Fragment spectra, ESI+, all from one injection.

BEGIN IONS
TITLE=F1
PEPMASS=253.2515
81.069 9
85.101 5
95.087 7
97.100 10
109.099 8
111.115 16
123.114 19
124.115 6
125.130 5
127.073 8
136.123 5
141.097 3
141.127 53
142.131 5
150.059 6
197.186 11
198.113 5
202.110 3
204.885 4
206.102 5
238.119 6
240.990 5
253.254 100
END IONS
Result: Tentative composition C17H33O+. (p = 0.62). Eluted at 397 s.
Peak formulas, by exact mass: 253.254 C17H33O+ precursor; 141.127 C9H17O+ (C8H16 lost); 125.130 C9H17+ (C8H16O lost); 111.115 C8H15+ (C9H18O lost); 97.100 C7H13+ (C10H20O lost); 85.101 C6H13+ (C11H20O lost); 81.069 C6H9+ (C11H24O lost)
Ranked candidates for C17H32O [M+H]+: heptadec-16-en-7-one, C=CCCCCCCCCC(=O)CCCCCC (8%); heptadec-16-en-2-one, C=CCCCCCCCCCCCCCC(C)=O (5%); heptadec-10-en-2-one, CCCCCCC=CCCCCCCCC(C)=O (5%); other (82%)

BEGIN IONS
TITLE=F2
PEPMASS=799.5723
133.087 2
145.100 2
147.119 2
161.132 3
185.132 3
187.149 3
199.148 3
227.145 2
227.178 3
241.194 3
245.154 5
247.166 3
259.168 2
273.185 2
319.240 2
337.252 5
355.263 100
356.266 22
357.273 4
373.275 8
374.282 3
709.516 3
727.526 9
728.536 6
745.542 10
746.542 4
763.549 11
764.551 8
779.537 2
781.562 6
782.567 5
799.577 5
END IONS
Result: [M+H]+ of C48H78O9; a weak lead is CC(CCC(=O)OC1CCC2(C)C(C1)CC(O)C1C2CC(O)C2(C)C(C(C)CCC(=O)O)CCC12)C1CCC2C3C(O)CC4CC(O)CCC4(C)C3CC(O)C12C or something close to it. (p = 0.52). Eluted at 398 s.
Peak formulas, by exact mass: 799.577 C48H79O9+ precursor; 781.562 C48H77O8+ (H2O lost); 763.549 C48H75O7+ (2 H2O lost); 745.542 C48H73O6+ (3 H2O lost); 727.526 C48H71O5+ (H8O4 lost); 373.275 C24H37O3+; 355.263 C24H35O2+; 337.252 C24H33O+; 245.154 C16H21O2+
Ranked candidates for C48H78O9 [M+H]+: CC(CCC(=O)OC1CCC2(C)C(C1)CC(O)C1C2CC(O)C2(C)C(C(C)CCC(=O)O)CCC12)C1CCC2C3C(O)CC4CC(O)CCC4(C)C3CC(O)C12C (43%); CC(CCC(=O)OC(=O)CCC(C)C1CCC2C3C(O)CC4CC(O)CCC4(C)C3CC(O)C12C)C1CCC2C3C(O)CC4CC(O)CCC4(C)C3CC(O)C12C (7%); other (50%)

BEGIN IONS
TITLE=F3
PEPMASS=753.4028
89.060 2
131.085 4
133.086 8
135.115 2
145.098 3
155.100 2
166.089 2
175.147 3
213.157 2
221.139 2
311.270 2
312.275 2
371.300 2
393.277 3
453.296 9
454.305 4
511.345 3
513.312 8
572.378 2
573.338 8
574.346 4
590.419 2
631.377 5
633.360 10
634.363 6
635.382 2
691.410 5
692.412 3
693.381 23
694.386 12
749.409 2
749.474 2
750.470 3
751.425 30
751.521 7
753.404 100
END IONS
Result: Neutral losses: C2H4O2 to 693.381, C6H12O6 to 573.338. Low-mass fragments fit 131.085 C10H11+, 89.060 C4H9O2+. Eluted at 399 s.

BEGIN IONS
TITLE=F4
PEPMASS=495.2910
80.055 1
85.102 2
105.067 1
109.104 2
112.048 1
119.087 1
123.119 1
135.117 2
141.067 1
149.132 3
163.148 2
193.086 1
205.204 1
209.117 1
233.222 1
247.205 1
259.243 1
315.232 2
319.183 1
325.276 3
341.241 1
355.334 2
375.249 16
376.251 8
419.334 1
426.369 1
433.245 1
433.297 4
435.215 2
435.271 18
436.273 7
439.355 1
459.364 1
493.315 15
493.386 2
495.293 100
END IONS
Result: Tentative composition C25H44NaO8+. A better scan would help confirm this. (p = 0.83). Eluted at 400 s.
Peak formulas, by exact mass: 495.293 C25H44NaO8+ precursor; 341.241 C21H34NaO2+ (C4H10O6 lost); 259.243 C19H31+; 247.205 C17H27O+; 209.117 C12H17O3+; 193.086 C11H13O3+; 163.148 C12H19+; 149.132 C11H17+; 135.117 C10H15+

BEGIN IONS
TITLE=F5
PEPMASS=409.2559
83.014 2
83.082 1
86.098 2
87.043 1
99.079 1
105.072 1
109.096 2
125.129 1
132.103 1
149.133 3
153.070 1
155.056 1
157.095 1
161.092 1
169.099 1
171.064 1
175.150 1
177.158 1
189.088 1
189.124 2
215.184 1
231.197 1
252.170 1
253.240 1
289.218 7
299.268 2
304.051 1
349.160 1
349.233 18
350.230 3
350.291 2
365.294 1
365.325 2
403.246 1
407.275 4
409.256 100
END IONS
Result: Neutral losses: C2H4O2 to 349.233. Low-mass fragments fit 87.043 C4H7O2+, 83.014 C4H3O2+. Eluted at 401 s.

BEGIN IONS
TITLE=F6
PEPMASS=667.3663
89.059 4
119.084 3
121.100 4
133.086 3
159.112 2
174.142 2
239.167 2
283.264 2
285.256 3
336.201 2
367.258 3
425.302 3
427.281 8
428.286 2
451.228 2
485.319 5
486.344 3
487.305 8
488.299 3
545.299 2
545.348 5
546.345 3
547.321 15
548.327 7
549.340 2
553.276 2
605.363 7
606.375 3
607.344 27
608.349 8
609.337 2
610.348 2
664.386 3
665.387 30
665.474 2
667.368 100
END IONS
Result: Neutral losses: C2H4O2 to 607.344, C6H12O6 to 487.305. Low-mass fragments fit 121.100 C9H13+, 89.059 C4H9O2+. Eluted at 401 s.

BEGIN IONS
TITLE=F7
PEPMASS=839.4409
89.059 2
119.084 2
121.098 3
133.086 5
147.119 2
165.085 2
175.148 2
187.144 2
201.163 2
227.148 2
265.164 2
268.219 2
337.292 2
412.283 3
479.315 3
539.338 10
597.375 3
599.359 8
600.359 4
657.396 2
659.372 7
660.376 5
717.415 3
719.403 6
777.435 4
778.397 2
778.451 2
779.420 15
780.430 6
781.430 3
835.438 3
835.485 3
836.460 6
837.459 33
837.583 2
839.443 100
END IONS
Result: Tentative composition C41H68NaO16+. A better scan would help confirm this. (p = 0.74). Eluted at 402 s.
Peak formulas, by exact mass: 839.443 C41H68NaO16+ precursor; 777.435 C40H66NaO13+ (CH2O3 lost); 719.403 C39H59O12+ (C2H9NaO4 lost); 659.372 C35H56NaO10+ (C6H12O6 lost); 599.359 C28H55O13+; 597.375 C34H54NaO7+; 539.338 C26H51O11+; 479.315 C24H47O9+; 265.164 C12H25O6+; 201.163 C15H21+; 175.148 C13H19+; 133.086 C6H13O3+; 89.059 C4H9O2+

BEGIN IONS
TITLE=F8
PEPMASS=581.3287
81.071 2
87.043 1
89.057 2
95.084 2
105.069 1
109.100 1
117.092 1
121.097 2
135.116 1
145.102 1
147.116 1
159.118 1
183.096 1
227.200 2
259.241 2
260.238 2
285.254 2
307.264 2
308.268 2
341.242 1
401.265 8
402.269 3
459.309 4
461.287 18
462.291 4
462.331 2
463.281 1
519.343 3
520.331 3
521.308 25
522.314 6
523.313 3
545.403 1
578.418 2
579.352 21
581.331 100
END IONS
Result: Tentative composition C29H50NaO10+. (p = 0.57). Eluted at 402 s.
Peak formulas, by exact mass: 581.331 C29H50NaO10+ precursor; 401.265 C23H38NaO4+ (C6H12O6 lost); 341.242 C21H34NaO2+; 307.264 C20H35O2+; 259.241 C19H31+; 227.200 C14H27O2+; 147.116 C11H15+; 135.116 C10H15+; 109.100 C8H13+; 105.069 C8H9+; 87.043 C4H7O2+; 81.071 C6H9+

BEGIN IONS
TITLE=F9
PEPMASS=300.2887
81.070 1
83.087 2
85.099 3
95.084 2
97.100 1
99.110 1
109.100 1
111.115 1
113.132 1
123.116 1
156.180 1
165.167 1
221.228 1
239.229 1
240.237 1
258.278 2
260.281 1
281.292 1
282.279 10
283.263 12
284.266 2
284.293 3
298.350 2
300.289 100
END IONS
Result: [M+H]+ of C18H37NO2; probably Palmitoylethanolamide, CCCCCCCCCCCCCCCC(=O)NCCO or a near isomer. Class: Organonitrogen compounds. (p = 0.73). Eluted at 403 s.
Peak formulas, by exact mass: 300.289 C18H38NO2+ precursor; 283.263 C18H35O2+ (NH3 lost); 282.279 C18H36NO+ (H2O lost); 258.278 C16H36NO+ (C2H2O lost); 123.116 C9H15+ (C9H23NO2 lost); 113.132 C8H17+ (C10H21NO2 lost); 111.115 C8H15+ (C10H23NO2 lost); 109.100 C8H13+ (C10H25NO2 lost); 97.100 C7H13+; 95.084 C7H11+; 81.070 C6H9+
Ranked candidates for C18H37NO2 [M+H]+: Palmitoylethanolamide, CCCCCCCCCCCCCCCC(=O)NCCO (73%); 2-aminoethyl hexadecanoate, CCCCCCCCCCCCCCCC(=O)OCCN (4%); other (23%)

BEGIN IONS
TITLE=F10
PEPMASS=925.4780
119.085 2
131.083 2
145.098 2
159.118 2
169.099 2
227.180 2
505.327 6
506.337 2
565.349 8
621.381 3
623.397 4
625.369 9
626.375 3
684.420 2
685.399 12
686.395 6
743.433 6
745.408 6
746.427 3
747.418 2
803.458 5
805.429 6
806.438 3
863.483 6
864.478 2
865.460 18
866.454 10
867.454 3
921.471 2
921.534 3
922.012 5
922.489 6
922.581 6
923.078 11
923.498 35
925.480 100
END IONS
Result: Tentative composition C45H74NaO18+. A better scan would help confirm this. (p = 0.76). Eluted at 407 s.
Peak formulas, by exact mass: 925.480 C45H74NaO18+ precursor; 865.460 C45H69O16+ (H5NaO2 lost); 745.408 C39H62NaO12+ (C6H12O6 lost); 119.085 C9H11+

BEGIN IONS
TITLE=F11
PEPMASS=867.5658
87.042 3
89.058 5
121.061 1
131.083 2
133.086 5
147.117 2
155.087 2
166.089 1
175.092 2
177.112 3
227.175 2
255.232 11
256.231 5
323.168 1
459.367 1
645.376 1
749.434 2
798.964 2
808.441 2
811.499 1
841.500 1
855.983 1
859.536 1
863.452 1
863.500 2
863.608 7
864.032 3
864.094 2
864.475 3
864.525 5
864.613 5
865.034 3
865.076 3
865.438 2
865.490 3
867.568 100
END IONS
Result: Tentative composition C42H84NaO16+. Another ion of the same compound would help confirm this. Eluted at 407 s.

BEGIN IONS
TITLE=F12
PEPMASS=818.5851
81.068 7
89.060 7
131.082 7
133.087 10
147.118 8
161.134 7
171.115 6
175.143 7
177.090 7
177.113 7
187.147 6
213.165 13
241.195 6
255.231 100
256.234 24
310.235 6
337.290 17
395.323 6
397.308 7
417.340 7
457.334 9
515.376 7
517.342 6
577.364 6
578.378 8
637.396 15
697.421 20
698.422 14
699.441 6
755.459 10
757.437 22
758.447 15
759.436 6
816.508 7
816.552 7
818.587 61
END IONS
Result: Tentative composition C40H84NO15+. A better scan would help confirm this. Eluted at 409 s.

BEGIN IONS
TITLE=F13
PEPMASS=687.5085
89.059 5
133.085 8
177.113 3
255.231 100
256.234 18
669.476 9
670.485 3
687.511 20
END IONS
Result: Low-mass fragments fit 89.059 C4H9O2+. Candidate ion formulas, none certain: C44H67N2O4+ (79% of fragment height). Eluted at 410 s.

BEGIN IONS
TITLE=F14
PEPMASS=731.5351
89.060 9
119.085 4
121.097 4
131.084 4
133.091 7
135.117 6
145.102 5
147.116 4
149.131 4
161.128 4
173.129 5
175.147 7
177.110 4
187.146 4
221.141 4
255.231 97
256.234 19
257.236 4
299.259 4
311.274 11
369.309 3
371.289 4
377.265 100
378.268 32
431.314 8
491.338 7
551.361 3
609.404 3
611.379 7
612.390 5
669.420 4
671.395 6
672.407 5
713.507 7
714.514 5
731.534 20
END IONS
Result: Low-mass fragments fit 135.117 C10H15+, 89.060 C4H9O2+. Eluted at 410 s.

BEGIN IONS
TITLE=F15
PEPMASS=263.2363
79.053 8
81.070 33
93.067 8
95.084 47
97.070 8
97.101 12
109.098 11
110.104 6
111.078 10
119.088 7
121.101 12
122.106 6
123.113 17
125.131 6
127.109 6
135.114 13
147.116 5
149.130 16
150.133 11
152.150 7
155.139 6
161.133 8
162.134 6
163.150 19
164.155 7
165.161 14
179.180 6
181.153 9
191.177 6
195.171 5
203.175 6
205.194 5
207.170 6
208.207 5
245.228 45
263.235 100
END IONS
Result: The ion is C18H31O+. May be an in-source fragment. Eluted at 411 s.

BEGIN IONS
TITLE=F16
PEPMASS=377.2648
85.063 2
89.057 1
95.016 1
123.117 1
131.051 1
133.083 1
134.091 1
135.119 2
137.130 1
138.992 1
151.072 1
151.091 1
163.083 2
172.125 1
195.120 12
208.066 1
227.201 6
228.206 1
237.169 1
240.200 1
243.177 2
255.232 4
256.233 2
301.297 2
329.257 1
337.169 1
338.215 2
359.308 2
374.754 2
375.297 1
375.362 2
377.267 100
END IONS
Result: Tentative composition C21H38NaO4+. Another ion of the same compound would help confirm this. Eluted at 412 s.

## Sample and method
Organism or sample type: Homo sapiens
Acquired on: maXis
Study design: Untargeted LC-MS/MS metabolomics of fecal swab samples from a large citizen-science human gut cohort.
Clinical group: unhealthy (not otherwise specified)
Material: feces
Extract: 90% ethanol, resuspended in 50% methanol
Project: AmericanGut3K dataset
